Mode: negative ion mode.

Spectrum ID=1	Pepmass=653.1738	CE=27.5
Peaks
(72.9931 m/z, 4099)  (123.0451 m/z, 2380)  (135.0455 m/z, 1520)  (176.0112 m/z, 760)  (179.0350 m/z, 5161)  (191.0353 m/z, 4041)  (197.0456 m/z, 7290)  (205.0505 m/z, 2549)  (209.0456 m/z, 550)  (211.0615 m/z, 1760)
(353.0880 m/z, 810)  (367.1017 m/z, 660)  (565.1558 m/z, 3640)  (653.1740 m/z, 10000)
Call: Ion formula probably C29H33O17-.
Peak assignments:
- 72.9931 = C2HO3-
- 123.0451 = C7H7O2-
- 135.0455 = C8H7O2-
- 179.0350 = C9H7O4-
- 191.0353 = C10H7O4-
- 197.0456 = C9H9O5-
- 205.0505 = C11H9O4-
- 209.0456 = C10H9O5-
- 211.0615 = C10H11O5-
- 353.0880 = C16H17O9-
- 565.1558 = C26H29O14- loss of C3H4O3
- 653.1740 = C29H33O17- (precursor)

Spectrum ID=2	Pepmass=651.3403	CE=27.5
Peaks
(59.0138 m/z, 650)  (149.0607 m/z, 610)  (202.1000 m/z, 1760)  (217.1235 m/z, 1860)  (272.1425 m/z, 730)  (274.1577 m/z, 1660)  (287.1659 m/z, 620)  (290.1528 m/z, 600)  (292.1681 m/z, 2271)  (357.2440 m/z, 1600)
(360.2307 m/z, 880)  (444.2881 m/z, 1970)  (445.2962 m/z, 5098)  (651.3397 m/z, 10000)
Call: Fragments with one fitting formula: 59.0138 C2H3O2-. Candidate ion formulas, none certain: C34H51O12- 0.20.

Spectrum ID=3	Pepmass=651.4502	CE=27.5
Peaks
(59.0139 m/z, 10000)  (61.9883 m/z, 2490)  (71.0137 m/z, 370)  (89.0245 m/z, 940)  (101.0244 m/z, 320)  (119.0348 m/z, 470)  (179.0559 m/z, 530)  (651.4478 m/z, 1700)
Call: Fragments with one fitting formula: 89.0245 C3H5O3-, 59.0139 C2H3O2-. Candidate ion formulas, none certain: C36H64N2O6P- 0.21.

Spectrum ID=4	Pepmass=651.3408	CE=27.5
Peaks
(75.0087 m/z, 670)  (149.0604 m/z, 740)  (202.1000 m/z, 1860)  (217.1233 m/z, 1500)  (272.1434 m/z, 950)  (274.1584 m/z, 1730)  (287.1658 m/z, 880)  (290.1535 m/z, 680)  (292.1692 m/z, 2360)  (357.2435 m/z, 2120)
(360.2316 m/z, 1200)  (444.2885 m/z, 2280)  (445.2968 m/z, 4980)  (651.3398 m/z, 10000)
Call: Fragments with one fitting formula: 75.0087 C2H3O3-. Candidate ion formulas, none certain: C34H51O12- 0.15.

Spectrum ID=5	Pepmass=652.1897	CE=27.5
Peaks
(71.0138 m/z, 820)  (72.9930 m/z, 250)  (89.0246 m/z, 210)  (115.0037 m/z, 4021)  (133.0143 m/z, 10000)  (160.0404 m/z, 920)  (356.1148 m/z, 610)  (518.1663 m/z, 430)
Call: Ion formula probably C29H34NO16-.
Peak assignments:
- 71.0138 = C3H3O2-
- 115.0037 = C4H3O4-
- 133.0143 = C4H5O5-
- 160.0404 = C9H6NO2-
- 356.1148 = C19H18NO6-
- 518.1663 = C25H28NO11-

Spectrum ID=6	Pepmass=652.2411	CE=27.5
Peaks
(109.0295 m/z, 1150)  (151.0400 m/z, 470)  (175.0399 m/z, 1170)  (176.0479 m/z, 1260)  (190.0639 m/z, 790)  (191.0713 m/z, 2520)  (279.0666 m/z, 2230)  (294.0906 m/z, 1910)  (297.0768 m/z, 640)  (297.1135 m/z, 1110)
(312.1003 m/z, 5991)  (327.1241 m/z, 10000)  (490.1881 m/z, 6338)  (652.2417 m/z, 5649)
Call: Precursor loses C6H10O5 to 490.1881. Fragments with one fitting formula: 109.0295 C6H5O2-. Candidate ion formulas, none certain: C34H38NO12- 0.32.

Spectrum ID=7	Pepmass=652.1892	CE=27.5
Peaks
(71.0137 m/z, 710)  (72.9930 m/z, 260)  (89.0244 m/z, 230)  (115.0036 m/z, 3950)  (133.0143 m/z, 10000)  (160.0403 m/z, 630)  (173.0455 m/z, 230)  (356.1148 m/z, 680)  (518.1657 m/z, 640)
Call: Ion formula probably C29H34NO16-.
Peak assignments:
- 71.0137 = C3H3O2-
- 115.0036 = C4H3O4-
- 133.0143 = C4H5O5-
- 160.0403 = C9H6NO2-
- 356.1148 = C19H18NO6-
- 518.1657 = C25H28NO11-

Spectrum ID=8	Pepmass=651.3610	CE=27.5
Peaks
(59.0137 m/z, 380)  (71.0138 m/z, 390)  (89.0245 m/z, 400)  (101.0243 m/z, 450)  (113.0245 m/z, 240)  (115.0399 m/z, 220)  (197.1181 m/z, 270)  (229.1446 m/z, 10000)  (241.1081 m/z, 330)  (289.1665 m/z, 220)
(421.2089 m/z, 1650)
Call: Candidate ion formulas, none certain: C31H55O14- 0.63. Under C31H55O14-: assigned ions: 421.2089 C19H33O10-, 229.1446 C12H21O4-, 101.0243 C4H5O3-, 89.0245 C3H5O3-.

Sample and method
Study organism: Coptis chinensis
Acquired on: Q Exactive
Project: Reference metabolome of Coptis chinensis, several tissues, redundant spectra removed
